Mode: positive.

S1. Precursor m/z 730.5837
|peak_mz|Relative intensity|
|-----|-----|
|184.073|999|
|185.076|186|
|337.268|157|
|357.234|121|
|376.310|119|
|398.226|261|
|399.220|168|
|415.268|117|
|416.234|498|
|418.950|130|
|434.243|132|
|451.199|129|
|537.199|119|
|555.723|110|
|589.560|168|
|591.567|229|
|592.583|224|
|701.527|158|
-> Best ion formula, uncertain: C41H81NO7P+. This scan alone may not settle the call. Confidence 0.70. Retention time: 11.9 min.
Fragment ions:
m/z 589.560 C39H73O3+

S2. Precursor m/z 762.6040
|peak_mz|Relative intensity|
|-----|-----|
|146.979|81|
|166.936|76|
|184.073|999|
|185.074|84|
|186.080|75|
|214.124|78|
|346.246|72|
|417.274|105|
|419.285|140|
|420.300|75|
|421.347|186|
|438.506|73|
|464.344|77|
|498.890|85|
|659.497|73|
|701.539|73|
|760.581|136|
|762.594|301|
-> Ion C42H85NO8P+, likely [M+H]+ of C42H84NO8P; structure open. Likely class: Glycerophospholipids. Confidence 0.81. Retention time: 12.3 min.
Fragment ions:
m/z 166.936 C2O7P+
m/z 184.073 C5H15NO4P+
m/z 214.124 C14H16NO+
m/z 346.246 C18H37NO3P+
m/z 438.506 C30H64N+
m/z 464.344 C24H51NO5P+
m/z 659.497 C37H72O7P+
m/z 701.539 C40H78O7P+ (loss of C2H7NO)
m/z 762.594 precursor

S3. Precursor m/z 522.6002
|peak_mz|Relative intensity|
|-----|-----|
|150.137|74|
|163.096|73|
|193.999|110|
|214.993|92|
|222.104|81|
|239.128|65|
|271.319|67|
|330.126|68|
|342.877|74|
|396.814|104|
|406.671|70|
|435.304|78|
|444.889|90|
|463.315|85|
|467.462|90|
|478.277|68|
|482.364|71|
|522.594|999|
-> Best ion formula, uncertain: C36H76N+. This scan alone may not settle the call. Retention time: 12.0 min.

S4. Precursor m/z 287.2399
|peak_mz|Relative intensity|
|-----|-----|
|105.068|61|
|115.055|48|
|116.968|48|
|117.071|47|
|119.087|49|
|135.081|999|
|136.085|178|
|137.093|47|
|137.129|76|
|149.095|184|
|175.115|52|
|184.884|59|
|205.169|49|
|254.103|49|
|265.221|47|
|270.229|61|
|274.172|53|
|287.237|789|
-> Ion C20H31O+, likely [M+H]+ of C20H30O; structure open. This scan alone may not settle the call. Confidence 0.70. Retention time: 11.7 min.
Fragment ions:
m/z 105.068 C8H9+
m/z 115.055 C9H7+
m/z 117.071 C9H9+
m/z 119.087 C9H11+
m/z 135.081 C9H11O+
m/z 149.095 C10H13O+
m/z 287.237 precursor

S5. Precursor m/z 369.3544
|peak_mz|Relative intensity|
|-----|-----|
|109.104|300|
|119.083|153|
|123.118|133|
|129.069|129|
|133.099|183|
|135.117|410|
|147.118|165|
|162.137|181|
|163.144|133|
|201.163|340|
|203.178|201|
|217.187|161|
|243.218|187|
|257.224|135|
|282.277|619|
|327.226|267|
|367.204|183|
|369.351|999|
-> The ion is C27H45+. This scan alone may not settle the call. Retention time: 11.8 min.

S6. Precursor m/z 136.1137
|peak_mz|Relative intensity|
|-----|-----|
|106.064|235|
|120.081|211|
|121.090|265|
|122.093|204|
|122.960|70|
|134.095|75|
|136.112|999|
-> The ion is C9H14N+. This scan alone may not settle the call. Retention time: 11.9 min.

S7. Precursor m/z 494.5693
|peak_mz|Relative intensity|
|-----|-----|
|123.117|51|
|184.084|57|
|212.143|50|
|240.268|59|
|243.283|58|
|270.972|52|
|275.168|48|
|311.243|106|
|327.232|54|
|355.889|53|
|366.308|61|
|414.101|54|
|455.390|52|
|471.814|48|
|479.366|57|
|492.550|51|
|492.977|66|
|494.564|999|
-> Best ion formula, uncertain: C34H72N+. This scan alone may not settle the call. Retention time: 12.4 min.

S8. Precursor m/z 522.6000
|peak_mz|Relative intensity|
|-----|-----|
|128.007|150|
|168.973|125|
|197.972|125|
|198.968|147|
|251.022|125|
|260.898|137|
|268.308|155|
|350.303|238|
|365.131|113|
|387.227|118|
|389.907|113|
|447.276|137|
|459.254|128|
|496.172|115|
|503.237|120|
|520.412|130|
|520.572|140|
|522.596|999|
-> Best ion formula, uncertain: C36H76N+. This scan alone may not settle the call. Much of the strong signal is not assigned to this ion. Retention time: 12.0 min.

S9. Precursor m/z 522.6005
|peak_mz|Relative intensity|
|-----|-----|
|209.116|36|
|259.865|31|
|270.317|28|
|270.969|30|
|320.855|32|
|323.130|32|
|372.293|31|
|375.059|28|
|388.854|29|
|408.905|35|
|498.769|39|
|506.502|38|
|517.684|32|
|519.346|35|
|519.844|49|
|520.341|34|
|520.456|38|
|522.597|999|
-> Best ion formula, uncertain: C36H76N+. Retention time: 12.3 min.

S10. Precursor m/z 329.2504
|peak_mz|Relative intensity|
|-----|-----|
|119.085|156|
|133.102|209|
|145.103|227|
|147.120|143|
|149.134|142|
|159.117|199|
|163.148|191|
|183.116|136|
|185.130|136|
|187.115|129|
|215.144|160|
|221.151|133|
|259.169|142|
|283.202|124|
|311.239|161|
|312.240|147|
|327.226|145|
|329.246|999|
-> Best ion formula, uncertain: C22H33O2+. Confidence 0.69. Retention time: 11.6 min.
Fragment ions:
m/z 119.085 C9H11+
m/z 133.102 C10H13+
m/z 159.117 C12H15+
m/z 163.148 C12H19+
m/z 183.116 C14H15+
m/z 185.130 C14H17+
m/z 215.144 C15H19O+
m/z 221.151 C14H21O2+
m/z 259.169 C17H23O2+ (loss of C5H10)
m/z 283.202 C20H27O+ (loss of C2H6O)
m/z 311.239 C22H31O+ (loss of H2O)
m/z 329.246 precursor

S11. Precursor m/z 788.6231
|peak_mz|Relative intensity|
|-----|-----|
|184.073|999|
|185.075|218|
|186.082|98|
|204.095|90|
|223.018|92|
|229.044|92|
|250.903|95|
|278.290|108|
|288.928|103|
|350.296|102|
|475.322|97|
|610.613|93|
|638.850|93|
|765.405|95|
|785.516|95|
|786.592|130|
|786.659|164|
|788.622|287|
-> Probably PC 36:1, C44H86NO8P, as [M+H]+. Confidence 0.74. Retention time: 12.1 min.
Fragment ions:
m/z 229.044 C6H14O7P+
m/z 610.613 C39H80NO3+
m/z 788.622 precursor

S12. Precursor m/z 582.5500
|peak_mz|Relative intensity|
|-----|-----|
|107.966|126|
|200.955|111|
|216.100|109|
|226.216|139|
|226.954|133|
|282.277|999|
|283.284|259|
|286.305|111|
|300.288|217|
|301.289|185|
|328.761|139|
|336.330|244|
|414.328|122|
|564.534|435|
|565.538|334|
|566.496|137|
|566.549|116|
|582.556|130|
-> Probably Cer 36:1;O3, C36H71NO4, as [M+H]+. Confidence 0.74. Retention time: 12.1 min.
Fragment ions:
m/z 226.216 C14H28NO+
m/z 282.277 C18H36NO+
m/z 300.288 C18H38NO2+
m/z 301.289 C22H37+
m/z 564.534 C36H70NO3+ (loss of H2O)

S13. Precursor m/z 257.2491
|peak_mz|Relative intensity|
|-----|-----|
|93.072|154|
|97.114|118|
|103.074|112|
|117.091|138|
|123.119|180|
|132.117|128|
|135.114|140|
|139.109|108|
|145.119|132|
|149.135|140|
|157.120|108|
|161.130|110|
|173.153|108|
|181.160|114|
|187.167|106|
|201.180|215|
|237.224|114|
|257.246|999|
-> Ion C16H33O2+, likely [M+H]+ of C16H32O2; structure open. Retention time: 12.3 min.

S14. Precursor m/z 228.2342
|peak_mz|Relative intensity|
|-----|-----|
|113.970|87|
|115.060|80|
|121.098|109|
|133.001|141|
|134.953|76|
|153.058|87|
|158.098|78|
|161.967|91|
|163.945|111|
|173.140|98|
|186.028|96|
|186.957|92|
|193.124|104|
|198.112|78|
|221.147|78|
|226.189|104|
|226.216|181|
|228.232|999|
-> Best ion formula, uncertain: C14H30NO+. This scan alone may not settle the call. Retention time: 11.7 min.

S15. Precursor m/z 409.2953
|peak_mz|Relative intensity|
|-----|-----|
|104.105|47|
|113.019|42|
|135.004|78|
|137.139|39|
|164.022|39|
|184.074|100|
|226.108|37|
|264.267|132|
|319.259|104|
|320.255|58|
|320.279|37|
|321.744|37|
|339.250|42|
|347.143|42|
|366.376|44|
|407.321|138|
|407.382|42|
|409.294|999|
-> By mass alone: 104.105 C5H14NO+. Retention time: 12.3 min.

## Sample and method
Species: Lactobacillus fermentum
Instrument: maXis
Preparation in this study: Biofilm ethyl acetate extraction, then acetonitrile/methanol; UHPLC Kinetex C18 with maXis qTOF, positive ESI, m/z 100-2000, data-dependent MS/MS.
Sample metadata: material: biofilm extract
Title: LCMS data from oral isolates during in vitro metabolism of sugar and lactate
